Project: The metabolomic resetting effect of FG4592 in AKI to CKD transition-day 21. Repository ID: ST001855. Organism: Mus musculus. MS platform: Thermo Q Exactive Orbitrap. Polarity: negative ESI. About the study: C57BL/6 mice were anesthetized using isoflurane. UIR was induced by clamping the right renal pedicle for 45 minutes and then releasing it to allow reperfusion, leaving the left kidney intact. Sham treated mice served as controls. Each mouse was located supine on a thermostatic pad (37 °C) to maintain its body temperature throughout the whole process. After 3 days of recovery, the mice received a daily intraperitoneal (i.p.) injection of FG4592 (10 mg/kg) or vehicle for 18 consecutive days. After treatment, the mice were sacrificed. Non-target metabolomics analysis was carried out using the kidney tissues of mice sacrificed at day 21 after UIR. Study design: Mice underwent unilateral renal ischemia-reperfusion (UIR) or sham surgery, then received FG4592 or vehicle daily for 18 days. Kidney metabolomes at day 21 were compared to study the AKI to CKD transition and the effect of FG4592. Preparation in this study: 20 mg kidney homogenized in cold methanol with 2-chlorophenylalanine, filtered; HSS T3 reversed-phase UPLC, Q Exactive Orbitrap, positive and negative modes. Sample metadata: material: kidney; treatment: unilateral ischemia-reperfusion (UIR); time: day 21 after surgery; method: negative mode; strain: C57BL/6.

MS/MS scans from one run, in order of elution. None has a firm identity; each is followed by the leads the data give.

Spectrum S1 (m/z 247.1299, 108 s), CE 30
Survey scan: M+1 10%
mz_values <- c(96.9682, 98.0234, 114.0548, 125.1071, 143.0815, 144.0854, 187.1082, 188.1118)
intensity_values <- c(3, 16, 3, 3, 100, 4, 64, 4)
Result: Losses from the precursor: C2H4O2 to 187.1082. Tentative formulas, best first: C10H19N2O5-, score 0.71. Top candidate: [M-H]- of C10H20N2O5. Assuming C10H19N2O5-: fragments: 187.1082 C8H15N2O3-, 143.0815 C6H11N2O2-, 98.0234 C4H4NO2-. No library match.

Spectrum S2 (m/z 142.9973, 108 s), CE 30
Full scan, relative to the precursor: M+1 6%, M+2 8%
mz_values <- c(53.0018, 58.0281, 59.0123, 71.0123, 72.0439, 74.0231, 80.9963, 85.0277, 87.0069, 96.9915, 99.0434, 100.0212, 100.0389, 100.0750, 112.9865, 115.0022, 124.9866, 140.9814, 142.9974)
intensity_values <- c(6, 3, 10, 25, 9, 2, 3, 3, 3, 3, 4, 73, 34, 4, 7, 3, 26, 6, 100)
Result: Ion formula C5H3O5-; adduct and structure open. A better scan would help confirm this.

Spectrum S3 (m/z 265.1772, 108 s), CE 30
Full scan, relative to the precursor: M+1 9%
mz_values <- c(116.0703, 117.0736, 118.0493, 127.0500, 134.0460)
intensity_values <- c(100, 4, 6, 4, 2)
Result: Small ions: 118.0493 C4H8NO3-, 116.0703 C5H10NO2-. Tentative formulas, best first: C11H25N2O5-, score 0.20. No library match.

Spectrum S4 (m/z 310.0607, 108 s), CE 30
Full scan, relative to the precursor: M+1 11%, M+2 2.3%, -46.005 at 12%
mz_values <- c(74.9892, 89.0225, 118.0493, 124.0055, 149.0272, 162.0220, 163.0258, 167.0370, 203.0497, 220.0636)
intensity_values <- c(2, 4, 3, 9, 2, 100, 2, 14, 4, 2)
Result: Best ion formula, uncertain: C10H11F3N3O5-. This ion alone may not settle the call.
Assigned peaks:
m/z 89.0225 C3H5O3-
m/z 124.0055 C2H3FNO4- (C8H8F2N2O lost)

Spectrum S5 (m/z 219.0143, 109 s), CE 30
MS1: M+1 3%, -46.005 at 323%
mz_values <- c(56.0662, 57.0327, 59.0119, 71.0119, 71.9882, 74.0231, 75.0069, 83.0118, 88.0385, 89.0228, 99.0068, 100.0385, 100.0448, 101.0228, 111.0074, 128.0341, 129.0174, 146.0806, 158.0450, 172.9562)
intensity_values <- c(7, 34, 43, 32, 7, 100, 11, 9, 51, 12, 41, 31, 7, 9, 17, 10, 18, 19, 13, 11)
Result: Ion formula C7H7O8-; adduct and structure open. This ion alone may not settle the call.

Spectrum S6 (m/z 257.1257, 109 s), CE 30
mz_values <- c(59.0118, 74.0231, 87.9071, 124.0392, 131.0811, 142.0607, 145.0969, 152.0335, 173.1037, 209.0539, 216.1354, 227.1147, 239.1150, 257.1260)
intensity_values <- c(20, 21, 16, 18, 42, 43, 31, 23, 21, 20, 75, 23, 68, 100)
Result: Losses from the precursor: H2O to 239.1150, CH2O to 227.1147. Small ions: 74.0231 C2H4NO2-, 59.0118 C2H3O2-. No formula scored well. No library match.

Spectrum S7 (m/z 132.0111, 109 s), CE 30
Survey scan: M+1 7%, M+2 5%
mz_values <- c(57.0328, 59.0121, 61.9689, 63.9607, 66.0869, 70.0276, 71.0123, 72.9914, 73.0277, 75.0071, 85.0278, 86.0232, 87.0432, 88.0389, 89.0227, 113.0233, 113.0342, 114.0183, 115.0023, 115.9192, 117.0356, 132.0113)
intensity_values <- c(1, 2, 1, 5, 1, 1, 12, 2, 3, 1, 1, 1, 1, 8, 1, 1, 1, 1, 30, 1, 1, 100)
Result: Best ion formula, uncertain: C4H6NO2S-.

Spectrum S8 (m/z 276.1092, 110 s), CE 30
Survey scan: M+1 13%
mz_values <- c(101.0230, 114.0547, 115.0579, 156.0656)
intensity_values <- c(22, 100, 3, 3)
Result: Losses from the precursor: C6H10O5 to 114.0547. Tentative formulas, best first: C11H18NO7-, score 0.61. Top candidate: [M-H]- of C11H19NO7. Assuming C11H18NO7-: main product ions: 114.0547 C5H8NO2-, 101.0230 C4H5O3-. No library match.

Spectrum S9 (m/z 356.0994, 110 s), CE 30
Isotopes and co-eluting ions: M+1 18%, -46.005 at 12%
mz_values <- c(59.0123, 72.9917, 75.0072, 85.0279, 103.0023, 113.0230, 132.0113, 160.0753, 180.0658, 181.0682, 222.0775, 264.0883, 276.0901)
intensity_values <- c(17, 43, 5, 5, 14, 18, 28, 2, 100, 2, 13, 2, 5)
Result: Losses from the precursor: C6H8O6 to 180.0658. Small ions: 103.0023 C3H3O4-, 72.9917 C2HO3-, 59.0123 C2H3O2-. Tentative formulas, best first: C12H22NO9S-, score 0.41. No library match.

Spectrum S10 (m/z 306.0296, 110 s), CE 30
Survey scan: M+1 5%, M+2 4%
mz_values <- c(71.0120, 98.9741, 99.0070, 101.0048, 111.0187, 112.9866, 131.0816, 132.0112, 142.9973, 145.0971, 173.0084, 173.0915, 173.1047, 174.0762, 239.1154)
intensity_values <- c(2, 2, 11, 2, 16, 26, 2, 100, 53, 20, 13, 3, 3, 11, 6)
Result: Small ions: 142.9973 C5H3O5-. No formula scored well. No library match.

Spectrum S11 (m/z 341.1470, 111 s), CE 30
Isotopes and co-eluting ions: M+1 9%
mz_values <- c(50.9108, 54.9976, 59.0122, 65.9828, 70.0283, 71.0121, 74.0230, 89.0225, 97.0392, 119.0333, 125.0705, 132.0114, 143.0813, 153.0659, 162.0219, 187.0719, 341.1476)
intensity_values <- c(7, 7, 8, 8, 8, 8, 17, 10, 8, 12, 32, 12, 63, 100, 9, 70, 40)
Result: Small ions: 89.0225 C3H5O3-, 74.0230 C2H4NO2-, 71.0121 C3H3O2-, 70.0283 C3H4NO-, 59.0122 C2H3O2-. Tentative formulas, best first: C12H26N2O7P-, score 0.10. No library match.

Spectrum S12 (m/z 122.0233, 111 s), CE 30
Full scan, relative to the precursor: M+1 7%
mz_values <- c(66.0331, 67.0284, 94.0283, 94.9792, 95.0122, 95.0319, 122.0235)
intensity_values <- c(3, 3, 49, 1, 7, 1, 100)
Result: C6H4NO2-; most likely C6H5NO2 as [M-H]-. No structure assigned.
Assigned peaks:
m/z 66.0331 C4H4N- (C2O2 lost)
m/z 94.0283 C5H4NO- (CO lost)
m/z 95.0122 C5H3O2- (HCN lost)
m/z 122.0235 C6H4NO2- precursor

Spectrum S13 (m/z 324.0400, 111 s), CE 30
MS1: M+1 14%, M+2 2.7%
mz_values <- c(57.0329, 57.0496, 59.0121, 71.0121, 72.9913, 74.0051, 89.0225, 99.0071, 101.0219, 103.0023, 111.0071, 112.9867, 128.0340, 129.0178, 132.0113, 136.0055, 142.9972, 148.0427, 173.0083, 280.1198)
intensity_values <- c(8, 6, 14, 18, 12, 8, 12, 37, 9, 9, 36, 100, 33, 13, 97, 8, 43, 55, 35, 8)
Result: Small ions: 142.9972 C5H3O5-, 103.0023 C3H3O4-, 89.0225 C3H5O3-, 72.9913 C2HO3-, 71.0121 C3H3O2-, 59.0121 C2H3O2-, 57.0329 C3H5O-. No formula scored well. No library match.

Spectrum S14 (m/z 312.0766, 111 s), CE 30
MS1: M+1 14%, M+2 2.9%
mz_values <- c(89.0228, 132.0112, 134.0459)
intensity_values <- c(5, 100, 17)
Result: Losses from the precursor: C6H12O6 to 132.0112. Small ions: 89.0228 C3H5O3-. Tentative formulas, best first: C10H20NO6P2-, score 0.21. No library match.

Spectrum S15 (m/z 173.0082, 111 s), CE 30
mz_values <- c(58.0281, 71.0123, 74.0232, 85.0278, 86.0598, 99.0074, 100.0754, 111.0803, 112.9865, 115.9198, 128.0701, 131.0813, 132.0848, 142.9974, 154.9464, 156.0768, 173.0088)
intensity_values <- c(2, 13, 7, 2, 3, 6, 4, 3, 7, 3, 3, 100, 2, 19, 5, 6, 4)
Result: Ion formula C6H5O6-; adduct and structure open. Much of the strong signal is not assigned to this ion. The spectrum may be mixed.

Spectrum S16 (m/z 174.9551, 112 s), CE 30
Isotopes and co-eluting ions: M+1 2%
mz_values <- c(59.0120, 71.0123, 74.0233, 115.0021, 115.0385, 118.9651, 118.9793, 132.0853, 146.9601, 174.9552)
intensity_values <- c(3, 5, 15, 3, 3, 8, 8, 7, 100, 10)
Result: Likely inorganic or metal-containing ion. A better scan would help confirm this.

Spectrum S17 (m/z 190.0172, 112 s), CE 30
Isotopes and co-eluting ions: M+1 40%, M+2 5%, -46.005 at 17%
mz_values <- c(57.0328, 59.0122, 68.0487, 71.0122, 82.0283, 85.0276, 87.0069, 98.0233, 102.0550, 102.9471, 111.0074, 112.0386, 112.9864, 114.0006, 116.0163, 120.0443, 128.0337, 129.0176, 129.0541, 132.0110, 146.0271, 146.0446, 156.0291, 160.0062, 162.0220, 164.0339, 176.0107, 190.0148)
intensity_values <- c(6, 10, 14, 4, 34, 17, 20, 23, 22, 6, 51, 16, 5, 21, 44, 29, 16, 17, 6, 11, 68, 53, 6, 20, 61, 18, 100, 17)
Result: Losses from the precursor: CO to 162.0220, CH2O to 160.0062, CO2 to 146.0271, C2H2O3 to 116.0163. Small ions: 102.0550 C4H8NO2-, 87.0069 C3H3O3-, 59.0122 C2H3O2-, 57.0328 C3H5O-. No formula scored well. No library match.

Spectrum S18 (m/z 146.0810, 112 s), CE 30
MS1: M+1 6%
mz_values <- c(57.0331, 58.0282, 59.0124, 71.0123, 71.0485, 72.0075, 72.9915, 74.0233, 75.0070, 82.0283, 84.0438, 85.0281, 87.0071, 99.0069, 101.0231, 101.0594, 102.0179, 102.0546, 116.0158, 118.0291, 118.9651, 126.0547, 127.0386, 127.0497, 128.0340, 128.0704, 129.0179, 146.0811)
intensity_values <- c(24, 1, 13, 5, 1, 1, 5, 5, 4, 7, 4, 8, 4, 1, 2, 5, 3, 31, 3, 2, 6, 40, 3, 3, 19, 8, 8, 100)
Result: Ion formula C6H12NO3-; adduct and structure open.
Assigned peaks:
m/z 57.0331 C3H5O- (C3H7NO2 lost)
m/z 59.0124 C2H3O2- (C4H9NO lost)
m/z 71.0123 C3H3O2- (C3H9NO lost)
m/z 72.9915 C2HO3- (C4H11N lost)
m/z 74.0233 C2H4NO2- (C4H8O lost)
m/z 75.0070 C2H3O3- (C4H9N lost)
m/z 82.0283 C4H4NO- (C2H8O2 lost)
m/z 84.0438 C4H6NO- (C2H6O2 lost)
m/z 85.0281 C4H5O2- (C2H7NO lost)
m/z 87.0071 C3H3O3- (C3H9N lost)
m/z 101.0231 C4H5O3- (C2H7N lost)
m/z 101.0594 C5H9O2- (CH3NO lost)
m/z 102.0179 C3H4NO3- (C3H8 lost)
m/z 102.0546 C4H8NO2- (C2H4O lost)
m/z 128.0704 C6H10NO2- (H2O lost)
m/z 146.0811 C6H12NO3- precursor

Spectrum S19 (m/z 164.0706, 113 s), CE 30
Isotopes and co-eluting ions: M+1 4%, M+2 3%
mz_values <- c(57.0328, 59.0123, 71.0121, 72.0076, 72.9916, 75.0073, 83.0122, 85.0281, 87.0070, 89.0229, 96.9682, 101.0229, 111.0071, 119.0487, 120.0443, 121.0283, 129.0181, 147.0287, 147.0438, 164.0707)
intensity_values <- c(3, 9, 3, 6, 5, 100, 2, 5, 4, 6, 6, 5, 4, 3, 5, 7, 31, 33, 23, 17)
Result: Ion formula C9H10NO2-; adduct and structure open. Much of the strong signal is not assigned to this ion.
